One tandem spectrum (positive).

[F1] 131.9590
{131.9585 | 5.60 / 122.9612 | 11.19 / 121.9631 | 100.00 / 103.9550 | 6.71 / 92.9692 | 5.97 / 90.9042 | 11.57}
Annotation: Reads as inorganic or metal-containing ion. A better scan would help confirm this. (p = 0.76). It comes off at 744 s.

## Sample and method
Mass spectrometer: maXis 4G
Study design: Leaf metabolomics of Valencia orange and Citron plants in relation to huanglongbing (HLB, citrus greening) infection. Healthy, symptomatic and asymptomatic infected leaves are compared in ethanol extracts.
Run type: blank
Dataset: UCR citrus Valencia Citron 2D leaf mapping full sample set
